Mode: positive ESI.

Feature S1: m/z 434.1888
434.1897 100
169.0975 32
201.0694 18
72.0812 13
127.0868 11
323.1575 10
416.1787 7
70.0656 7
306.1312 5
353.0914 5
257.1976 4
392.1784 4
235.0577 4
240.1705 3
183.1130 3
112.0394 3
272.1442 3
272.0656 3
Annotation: C17H32N5O4S2+; most likely C17H31N5O4S2 as [M+H]+. No structure assigned. Elutes at 0.4 min.
Peak assignments: m/z 70.0656 C4H8N+; m/z 72.0812 C4H10N+; m/z 112.0394 C5H6NO2+; m/z 127.0868 C6H11N2O+; m/z 169.0975 C8H13N2O2+; m/z 183.1130 C9H15N2O2+; m/z 240.1705 C12H22N3O2+ (C5H10N2O2S2 lost); m/z 257.1976 C12H25N4O2+ (C5H7NO2S2 lost); m/z 306.1312 C12H24N3O2S2+ (C5H8N2O2 lost); m/z 323.1575 C12H27N4O2S2+ (C5H5NO2 lost); m/z 392.1784 C15H30N5O3S2+ (C2H2O lost); m/z 416.1787 C17H30N5O3S2+ (H2O lost); m/z 434.1897 C17H32N5O4S2+ precursor

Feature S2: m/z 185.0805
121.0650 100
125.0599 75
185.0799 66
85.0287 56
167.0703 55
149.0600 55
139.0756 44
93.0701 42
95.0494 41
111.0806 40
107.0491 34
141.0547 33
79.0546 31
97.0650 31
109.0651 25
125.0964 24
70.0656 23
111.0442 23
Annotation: Precursor loses H2O to 167.0703, 2 H2O to 149.0600, C2H4O2 to 125.0599, CH2O2 + H2O to 121.0650. Small ions: 141.0547 C7H9O3+, 125.0964 C8H13O+, 125.0599 C7H9O2+, 121.0650 C8H9O+, 111.0806 C7H11O+, 111.0442 C6H7O2+, 109.0651 C7H9O+, 107.0491 C7H7O+, 97.0650 C6H9O+, 95.0494 C6H7O+, 93.0701 C7H9+, 85.0287 C4H5O2+, 79.0546 C6H7+. No confident formula. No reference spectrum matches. Elutes at 0.6 min.

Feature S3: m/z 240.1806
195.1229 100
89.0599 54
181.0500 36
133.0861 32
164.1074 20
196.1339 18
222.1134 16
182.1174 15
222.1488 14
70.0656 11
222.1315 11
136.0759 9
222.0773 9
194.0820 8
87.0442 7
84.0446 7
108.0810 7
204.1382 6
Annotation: C10H26NO5+; most likely C10H22O5 as [M+NH4]+. No structure assigned. Likely class: Organooxygen compounds. A better scan would help confirm this. Elutes at 0.6 min.
Chance of each structure for C10H22O5 [M+NH4]+: 3,6,9,12-Tetraoxatetradecan-1-ol, CCOCCOCCOCCOCCO (0.39); not listed (0.61)
Peak assignments: m/z 87.0442 C4H7O2+ (C6H19NO3 lost); m/z 89.0599 C4H9O2+ (C6H17NO3 lost); m/z 195.1229 C8H19O5+ (C2H7N lost)

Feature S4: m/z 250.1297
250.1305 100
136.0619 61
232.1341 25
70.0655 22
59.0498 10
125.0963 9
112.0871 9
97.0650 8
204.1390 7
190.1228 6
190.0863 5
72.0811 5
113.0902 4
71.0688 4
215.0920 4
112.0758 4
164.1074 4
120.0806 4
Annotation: C11H16N5O2+; most likely C11H15N5O2 as [M+H]+. No structure assigned. A better scan would help confirm this. Elutes at 0.6 min.
Peak assignments: m/z 59.0498 C3H7O+ (C8H9N5O lost); m/z 70.0655 C4H8N+ (C7H8N4O2 lost); m/z 72.0811 C4H10N+ (C7H6N4O2 lost); m/z 97.0650 C6H9O+ (C5H7N5O lost); m/z 112.0758 C6H10NO+ (C5H6N4O lost); m/z 112.0871 C5H10N3+ (C6H6N2O2 lost); m/z 120.0806 C8H10N+ (C3H6N4O2 lost); m/z 125.0963 C8H13O+ (C3H3N5O lost); m/z 136.0619 C5H6N5+ (C6H10O2 lost); m/z 250.1305 C11H16N5O2+ precursor

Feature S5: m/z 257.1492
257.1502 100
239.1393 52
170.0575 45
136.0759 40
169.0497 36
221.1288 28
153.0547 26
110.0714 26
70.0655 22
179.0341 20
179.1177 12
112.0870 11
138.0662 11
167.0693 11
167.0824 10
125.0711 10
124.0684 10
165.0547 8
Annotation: Tentative composition C12H21N2O4+. This ion alone may not settle the call. Elutes at 0.5 min.
Peak assignments: m/z 70.0655 C4H8N+ (C8H13NO4 lost); m/z 125.0711 C6H9N2O+ (C6H12O3 lost); m/z 136.0759 C8H10NO+ (C4H11NO3 lost); m/z 153.0547 C8H9O3+ (C4H12N2O lost); m/z 165.0547 C9H9O3+ (C3H12N2O lost); m/z 167.0824 C8H11N2O2+ (C4H10O2 lost); m/z 169.0497 C8H9O4+ (C4H12N2 lost); m/z 170.0575 C8H10O4+•; m/z 179.1177 C10H15N2O+ (C2H6O3 lost); m/z 221.1288 C12H17N2O2+ (2 H2O lost); m/z 239.1393 C12H19N2O3+ (H2O lost); m/z 257.1502 C12H21N2O4+ precursor

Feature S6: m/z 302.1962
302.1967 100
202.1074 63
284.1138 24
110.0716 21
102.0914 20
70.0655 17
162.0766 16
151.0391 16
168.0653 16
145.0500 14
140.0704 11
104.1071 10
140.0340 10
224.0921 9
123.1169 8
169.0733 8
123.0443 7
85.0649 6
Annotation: [M+H]+ of C15H27NO5; best candidate, uncertain: CC1(C)CC(OC(=O)CCC(=O)O)CC(C)(C)N1CCO. A better scan would help confirm this. Elutes at 0.6 min.
Chance of each structure for C15H27NO5 [M+H]+: CC1(C)CC(OC(=O)CCC(=O)O)CC(C)(C)N1CCO (0.52); CC1(C)CC(O)CC(C)(C)N1CCOC(=O)CCC(=O)O (0.04); CCON1C(C)(C)CC(OC(=O)CCC(=O)O)CC1(C)C (0.03); CC(O)N1C(C)(C)CC(OC(=O)CCC(=O)O)CC1(C)C (0.03); not listed (0.38)
Peak assignments: m/z 70.0655 C4H8N+; m/z 85.0649 C5H9O+; m/z 102.0914 C5H12NO+; m/z 104.1071 C5H14NO+ (C10H14O4 lost); m/z 123.0443 C7H7O2+ (C8H21NO3 lost); m/z 123.1169 C9H15+ (C6H13NO5 lost); m/z 140.0340 C6H6NO3+ (C9H22O2 lost); m/z 140.0704 C7H10NO2+ (C8H18O3 lost); m/z 145.0500 C6H9O4+ (C9H19NO lost); m/z 151.0391 C8H7O3+ (C7H21NO2 lost); m/z 162.0766 C6H12NO4+ (C9H16O lost); m/z 169.0733 C8H11NO3+•; m/z 202.1074 C9H16NO4+ (C6H12O lost); m/z 302.1967 C15H28NO5+ precursor

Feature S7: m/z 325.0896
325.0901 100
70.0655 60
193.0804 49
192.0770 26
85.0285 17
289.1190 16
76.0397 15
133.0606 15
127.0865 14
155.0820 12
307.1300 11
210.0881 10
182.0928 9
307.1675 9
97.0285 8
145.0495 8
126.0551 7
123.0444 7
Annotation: Small ions: 155.0820 C7H11N2O2+, 127.0865 C6H11N2O+, 126.0551 C6H8NO2+, 123.0444 C7H7O2+, 97.0285 C5H5O2+, 85.0285 C4H5O2+, 76.0397 C2H6NO2+, 70.0655 C4H8N+. Often a marker: 70.0655 (proline immonium); isomers are possible. No confident formula. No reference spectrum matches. Elutes at 0.5 min.

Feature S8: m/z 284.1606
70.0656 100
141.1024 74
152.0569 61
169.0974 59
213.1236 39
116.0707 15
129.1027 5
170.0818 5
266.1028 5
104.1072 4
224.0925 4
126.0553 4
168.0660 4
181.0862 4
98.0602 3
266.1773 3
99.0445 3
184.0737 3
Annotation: [M+H]+ of C13H21N3O4; probably Ala-Pro-Pro, CC(N)C(=O)N1CCCC1C(=O)N1CCCC1C(=O)O or a near isomer. Elutes at 0.6 min.
Chance of each structure for C13H21N3O4 [M+H]+: Ala-Pro-Pro, CC(N)C(=O)N1CCCC1C(=O)N1CCCC1C(=O)O (0.74); not listed (0.26)
Peak assignments: m/z 70.0656 C4H8N+; m/z 104.1072 C5H14NO+ (C8H8N2O3 lost); m/z 116.0707 C5H10NO2+ (C8H12N2O2 lost); m/z 129.1027 C6H13N2O+ (C7H9NO3 lost); m/z 141.1024 C7H13N2O+ (C6H9NO3 lost); m/z 169.0974 C8H13N2O2+ (C5H9NO2 lost); m/z 170.0818 C8H12NO3+ (C5H10N2O lost); m/z 213.1236 C10H17N2O3+ (C3H5NO lost); m/z 224.0925 C11H14NO4+ (C2H8N2 lost)

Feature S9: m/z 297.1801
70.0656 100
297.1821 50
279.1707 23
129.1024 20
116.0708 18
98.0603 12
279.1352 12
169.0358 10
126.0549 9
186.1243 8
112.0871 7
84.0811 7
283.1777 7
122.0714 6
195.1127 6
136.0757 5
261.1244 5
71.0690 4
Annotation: Tentative composition C15H25N2O4+. A better scan would help confirm this. Elutes at 0.6 min.
Peak assignments: m/z 70.0656 C4H8N+; m/z 84.0811 C5H10N+; m/z 98.0603 C5H8NO+ (C10H17NO3 lost); m/z 116.0708 C5H10NO2+ (C10H15NO2 lost); m/z 126.0549 C6H8NO2+ (C9H17NO2 lost); m/z 129.1024 C6H13N2O+ (C9H12O3 lost); m/z 136.0757 C8H10NO+ (C7H15NO3 lost); m/z 195.1127 C10H15N2O2+ (C5H10O2 lost); m/z 279.1707 C15H23N2O3+ (H2O lost); m/z 297.1821 C15H25N2O4+ precursor

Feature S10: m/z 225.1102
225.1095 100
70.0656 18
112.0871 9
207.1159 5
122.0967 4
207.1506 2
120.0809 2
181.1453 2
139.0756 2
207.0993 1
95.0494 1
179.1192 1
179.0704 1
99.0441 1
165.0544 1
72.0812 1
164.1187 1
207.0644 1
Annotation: Small ions: 164.1187 C9H14N3+, 122.0967 C8H12N+, 120.0809 C8H10N+, 112.0871 C5H10N3+, 99.0441 C5H7O2+, 72.0812 C4H10N+, 70.0656 C4H8N+. Often a marker: 70.0656 (proline immonium); isomers are possible. Formula candidates: C8H13N6O2+ (54% of fragment height). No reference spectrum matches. Elutes at 0.7 min.

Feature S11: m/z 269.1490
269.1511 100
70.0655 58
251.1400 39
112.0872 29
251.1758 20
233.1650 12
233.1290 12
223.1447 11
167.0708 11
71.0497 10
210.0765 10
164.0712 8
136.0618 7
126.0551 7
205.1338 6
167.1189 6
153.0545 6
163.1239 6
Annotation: Precursor loses 2 H2O to 233.1290, CH2O2 to 223.1447, C3H9N to 210.0765, CH2O2 + H2O to 205.1338. Small ions: 167.0708 C9H11O3+, 153.0545 C8H9O3+, 136.0618 C5H6N5+, 126.0551 C6H8NO2+, 112.0872 C5H10N3+, 71.0497 C4H7O+, 70.0655 C4H8N+. Often a marker: 70.0655 (proline immonium); isomers are possible. No confident formula. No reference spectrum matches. Elutes at 0.7 min.

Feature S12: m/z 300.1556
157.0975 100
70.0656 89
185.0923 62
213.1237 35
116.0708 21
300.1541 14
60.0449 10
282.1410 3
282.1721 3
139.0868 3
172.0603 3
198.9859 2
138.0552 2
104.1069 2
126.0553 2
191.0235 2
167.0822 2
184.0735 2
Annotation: [M+H]+ of C13H21N3O5; probably Ser-Pro-Pro, NC(CO)C(=O)N1CCCC1C(=O)N1CCCC1C(=O)O or a near isomer. Likely class: Polypeptides. Elutes at 0.5 min.
Chance of each structure for C13H21N3O5 [M+H]+: Ser-Pro-Pro, NC(CO)C(=O)N1CCCC1C(=O)N1CCCC1C(=O)O (0.76); not listed (0.24)
Peak assignments: m/z 60.0449 C2H6NO+; m/z 70.0656 C4H8N+; m/z 116.0708 C5H10NO2+ (C8H12N2O3 lost); m/z 157.0975 C7H13N2O2+ (C6H9NO3 lost); m/z 185.0923 C8H13N2O3+ (C5H9NO2 lost); m/z 213.1237 C10H17N2O3+ (C3H5NO2 lost); m/z 300.1541 C13H22N3O5+ precursor

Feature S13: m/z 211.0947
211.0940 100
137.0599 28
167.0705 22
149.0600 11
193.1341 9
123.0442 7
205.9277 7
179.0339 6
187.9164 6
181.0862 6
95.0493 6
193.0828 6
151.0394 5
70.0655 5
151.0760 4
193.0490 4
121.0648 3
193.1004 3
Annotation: Small ions: 123.0442 C7H7O2+, 121.0648 C8H9O+, 70.0655 C4H8N+. Often a marker: 70.0655 (proline immonium); isomers are possible. No confident formula. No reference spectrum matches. Elutes at 0.6 min.

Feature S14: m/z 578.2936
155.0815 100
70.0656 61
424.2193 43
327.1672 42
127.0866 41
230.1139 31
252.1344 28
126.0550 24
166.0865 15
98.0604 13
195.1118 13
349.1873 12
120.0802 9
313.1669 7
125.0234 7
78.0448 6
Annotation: Small ions: 155.0815 C7H11N2O2+, 127.0866 C6H11N2O+, 126.0550 C6H8NO2+, 125.0234 C6H5O3+, 98.0604 C5H8NO+, 70.0656 C4H8N+. Often a marker: 70.0656 (proline immonium); isomers are possible. No confident formula. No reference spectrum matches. Elutes at 0.6 min.

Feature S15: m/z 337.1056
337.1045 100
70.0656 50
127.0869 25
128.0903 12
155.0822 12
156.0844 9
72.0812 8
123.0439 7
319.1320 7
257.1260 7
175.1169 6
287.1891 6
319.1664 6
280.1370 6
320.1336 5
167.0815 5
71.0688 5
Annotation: Small ions: 167.0815 C8H11N2O2+, 155.0822 C7H11N2O2+, 127.0869 C6H11N2O+, 123.0439 C7H7O2+, 72.0812 C4H10N+, 70.0656 C4H8N+. Often a marker: 70.0656 (proline immonium); isomers are possible. No confident formula. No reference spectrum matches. Elutes at 0.7 min.

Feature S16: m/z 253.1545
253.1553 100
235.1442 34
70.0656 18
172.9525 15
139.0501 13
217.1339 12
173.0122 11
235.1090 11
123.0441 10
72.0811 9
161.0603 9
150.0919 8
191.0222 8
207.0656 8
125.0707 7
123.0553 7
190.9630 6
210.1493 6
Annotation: Precursor loses H2O to 235.1442, 2 H2O to 217.1339, HNCO to 210.1493. Small ions: 150.0919 C9H12NO+, 139.0501 C6H7N2O2+, 123.0553 C6H7N2O+, 123.0441 C7H7O2+, 72.0811 C4H10N+, 70.0656 C4H8N+. Often a marker: 70.0656 (proline immonium); isomers are possible. No confident formula. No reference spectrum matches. Elutes at 0.6 min.

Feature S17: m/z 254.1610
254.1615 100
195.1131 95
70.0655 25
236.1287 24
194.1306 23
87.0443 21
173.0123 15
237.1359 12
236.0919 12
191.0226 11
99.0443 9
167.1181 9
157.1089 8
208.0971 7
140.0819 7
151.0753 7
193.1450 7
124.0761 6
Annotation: Tentative composition C11H20N5O2+. Elutes at 0.5 min.
Chance of each structure for C11H19N5O2 [M+H]+: Verpacamide A, NC(N)=NCCCC1NC(=O)C2CCCN2C1=O (0.38); not listed (0.62)
Peak assignments: m/z 70.0655 C4H8N+ (C7H12N4O2 lost); m/z 87.0443 C4H7O2+ (C7H13N5 lost); m/z 99.0443 C5H7O2+ (C6H13N5 lost); m/z 124.0761 C7H10NO+ (C4H10N4O lost); m/z 140.0819 C6H10N3O+ (C5H10N2O lost); m/z 157.1089 C6H13N4O+ (C5H7NO lost); m/z 167.1181 C9H15N2O+ (C2H5N3O lost); m/z 193.1450 C10H17N4+ (CH3NO2 lost); m/z 195.1131 C10H15N2O2+ (CH5N3 lost); m/z 237.1359 C11H17N4O2+ (NH3 lost); m/z 254.1615 C11H20N5O2+ precursor

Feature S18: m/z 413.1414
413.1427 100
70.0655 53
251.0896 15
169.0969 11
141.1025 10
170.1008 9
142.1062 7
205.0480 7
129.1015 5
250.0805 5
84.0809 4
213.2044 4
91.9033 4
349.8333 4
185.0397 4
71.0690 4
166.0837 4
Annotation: Precursor loses C6H10O5 to 251.0896. Small ions: 141.1025 C7H13N2O+, 84.0809 C5H10N+, 70.0655 C4H8N+. Often a marker: 70.0655 (proline immonium); isomers are possible. Formula candidates: C15H21N6O8+ (69% of fragment height). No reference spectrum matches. Elutes at 0.6 min.

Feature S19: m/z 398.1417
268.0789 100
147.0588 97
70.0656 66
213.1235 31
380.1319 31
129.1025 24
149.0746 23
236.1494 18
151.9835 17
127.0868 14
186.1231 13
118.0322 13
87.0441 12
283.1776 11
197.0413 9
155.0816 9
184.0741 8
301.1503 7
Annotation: Precursor loses H2O to 380.1319. Small ions: 155.0816 C7H11N2O2+, 129.1025 C6H13N2O+, 127.0868 C6H11N2O+, 87.0441 C4H7O2+, 70.0656 C4H8N+. Often a marker: 70.0656 (proline immonium); isomers are possible. Formula candidates: C14H28N3O6S2+ (84% of fragment height). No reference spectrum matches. Elutes at 0.6 min.

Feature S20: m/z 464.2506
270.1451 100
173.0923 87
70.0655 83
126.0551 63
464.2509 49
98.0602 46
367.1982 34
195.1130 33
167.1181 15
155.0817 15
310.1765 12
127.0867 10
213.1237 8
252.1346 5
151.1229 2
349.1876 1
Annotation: [M+H]+ of C22H33N5O6; probably O=C(O)CNC(=O)C1CCCN1C(=O)C1CCCN1C(=O)C1CCCN1C(=O)C1CCCN1 or a near isomer. Elutes at 0.6 min.
Chance of each structure for C22H33N5O6 [M+H]+: O=C(O)CNC(=O)C1CCCN1C(=O)C1CCCN1C(=O)C1CCCN1C(=O)C1CCCN1 (0.74); not listed (0.26)
Peak assignments: m/z 70.0655 C4H8N+; m/z 98.0602 C5H8NO+; m/z 126.0551 C6H8NO2+; m/z 127.0867 C6H11N2O+; m/z 155.0817 C7H11N2O2+; m/z 167.1181 C9H15N2O+; m/z 173.0923 C7H13N2O3+; m/z 195.1130 C10H15N2O2+; m/z 213.1237 C10H17N2O3+; m/z 252.1346 C12H18N3O3+; m/z 270.1451 C12H20N3O4+ (C10H14N2O2 lost); m/z 310.1765 C15H24N3O4+ (C7H10N2O2 lost); m/z 367.1982 C17H27N4O5+ (C5H7NO lost); m/z 464.2509 C22H34N5O6+ precursor

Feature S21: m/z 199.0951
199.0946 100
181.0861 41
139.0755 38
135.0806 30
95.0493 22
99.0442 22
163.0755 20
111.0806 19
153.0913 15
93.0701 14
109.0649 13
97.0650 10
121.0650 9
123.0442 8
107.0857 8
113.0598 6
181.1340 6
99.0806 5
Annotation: Small ions: 135.0806 C9H11O+, 123.0442 C7H7O2+, 121.0650 C8H9O+, 113.0598 C6H9O2+, 111.0806 C7H11O+, 109.0649 C7H9O+, 107.0857 C8H11+, 99.0806 C6H11O+, 99.0442 C5H7O2+, 97.0650 C6H9O+, 95.0493 C6H7O+, 93.0701 C7H9+. No confident formula. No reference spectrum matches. Elutes at 0.7 min.

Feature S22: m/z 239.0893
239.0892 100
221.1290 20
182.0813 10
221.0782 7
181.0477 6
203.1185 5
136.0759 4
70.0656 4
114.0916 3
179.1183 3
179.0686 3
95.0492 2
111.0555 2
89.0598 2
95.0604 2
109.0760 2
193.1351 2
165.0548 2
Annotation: Precursor loses H2O to 221.0782, C2H4O2 to 179.0686. Small ions: 136.0759 C8H10NO+, 111.0555 C5H7N2O+, 109.0760 C6H9N2+, 95.0604 C5H7N2+, 95.0492 C6H7O+, 89.0598 C4H9O2+, 70.0656 C4H8N+. Often a marker: 136.0759 (tyrosine immonium), 70.0656 (proline immonium); isomers are possible. No confident formula. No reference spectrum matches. Elutes at 0.7 min.

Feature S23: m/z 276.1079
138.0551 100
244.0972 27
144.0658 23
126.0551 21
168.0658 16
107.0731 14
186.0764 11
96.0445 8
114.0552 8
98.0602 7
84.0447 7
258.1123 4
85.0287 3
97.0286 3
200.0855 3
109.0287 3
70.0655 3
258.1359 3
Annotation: Tentatively N-Acetylmuramic Acid, CC(=O)NC1C(O)OC(CO)C(O)C1OC(C)C(=O)O or a related isomer (C11H19NO8, [M+H-H2O]+). Elutes at 0.5 min.
Chance of each structure: N-Acetylmuramic Acid, CC(=O)NC1C(O)OC(CO)C(O)C1OC(C)C(=O)O as [M+H-H2O]+ (0.41); CC(O)=NC1C2OCC(O2)C(O)C1OC(C)C(=O)O as [M+H]+ (0.19); C=CC(=O)N(C(C)=O)C1C(O)OC(CO)C(O)C1O as [M+H]+ (0.06); CC(=O)N(C(=O)C(C)O)C1C(O)OC(CO)C(O)C1O as [M+H-H2O]+ (in silico) (0.03); not listed (0.31)
Peak assignments: m/z 84.0447 C4H6NO+ (C7H12O6 lost); m/z 96.0445 C5H6NO+ (C6H12O6 lost); m/z 98.0602 C5H8NO+ (C6H10O6 lost); m/z 107.0731 C7H9N+•; m/z 114.0552 C5H8NO2+ (C6H10O5 lost); m/z 126.0551 C6H8NO2+ (C5H10O5 lost); m/z 138.0551 C7H8NO2+ (C4H10O5 lost); m/z 144.0658 C6H10NO3+ (C5H8O4 lost); m/z 168.0658 C8H10NO3+ (C3H8O4 lost); m/z 186.0764 C8H12NO4+ (C3H6O3 lost)

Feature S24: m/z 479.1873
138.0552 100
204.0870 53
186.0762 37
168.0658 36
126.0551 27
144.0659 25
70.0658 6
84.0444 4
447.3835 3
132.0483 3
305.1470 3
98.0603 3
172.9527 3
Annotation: [M+H-H2O]+ of C19H32N2O13; probably (NAG)(NAM)-None, CC(=O)NC1C(OC2C(CO)OC(O)C(NC(C)=O)C2OC(C)C(=O)O)OC(CO)C(O)C1O or a near isomer. Likely class: Organooxygen compounds. Elutes at 0.5 min.
Chance of each structure: (NAG)(NAM)-None, CC(=O)NC1C(OC2C(CO)OC(O)C(NC(C)=O)C2OC(C)C(=O)O)OC(CO)C(O)C1O as [M+H-H2O]+ (0.48); (NAG)(anNAM)-None, CC(=O)NC1C(OC2C3COC(O3)C(NC(C)=O)C2OC(C)C(=O)O)OC(CO)C(O)C1O as [M+H]+ (0.07); beta-MurNAc-(1->4)-GlcpNAc, CC(=O)NC1C(O)OC(CO)C(OC2OC(CO)C(O)C(OC(C)C(=O)O)C2NC(C)=O)C1O as [M+H-H2O]+ (0.07); CC(=O)NC1C(OC(=O)C(C)OC2C(O)C(CO)OC(O)C2NC(C)=O)OC(CO)C(O)C1O as [M+H-H2O]+ (0.03); not listed (0.35)
Peak assignments: m/z 70.0658 C4H8N+; m/z 126.0551 C6H8NO2+; m/z 138.0552 C7H8NO2+; m/z 144.0659 C6H10NO3+; m/z 168.0658 C8H10NO3+; m/z 186.0762 C8H12NO4+; m/z 204.0870 C8H14NO5+

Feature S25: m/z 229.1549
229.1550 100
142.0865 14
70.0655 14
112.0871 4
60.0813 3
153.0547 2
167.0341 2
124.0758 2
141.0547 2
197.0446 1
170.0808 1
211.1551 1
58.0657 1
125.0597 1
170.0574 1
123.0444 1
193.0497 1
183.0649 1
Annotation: C11H21N2O3+; most likely C11H20N2O3 as [M+H]+. No structure assigned. Elutes at 0.6 min.
Peak assignments: m/z 58.0657 C3H8N+ (C8H13NO3 lost); m/z 60.0813 C3H10N+ (C8H11NO3 lost); m/z 70.0655 C4H8N+ (C7H13NO3 lost); m/z 123.0444 C7H7O2+ (C4H14N2O lost); m/z 124.0758 C7H10NO+ (C4H11NO2 lost); m/z 125.0597 C7H9O2+ (C4H12N2O lost); m/z 141.0547 C7H9O3+ (C4H12N2 lost); m/z 142.0865 C7H12NO2+ (C4H9NO lost); m/z 170.0808 C8H12NO3+ (C3H9N lost); m/z 229.1550 C11H21N2O3+ precursor

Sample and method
Source: Homo sapiens
MS platform: Q Exactive
Clinical group: Staphylococcus aureus device infection
Material: saliva swab
Method: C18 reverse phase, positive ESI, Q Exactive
Extract: methanol-water (4:1)
Treatment: bacteriophage therapy with antibiotics
Time: day 25
Study: Bacteriophage
Keywords: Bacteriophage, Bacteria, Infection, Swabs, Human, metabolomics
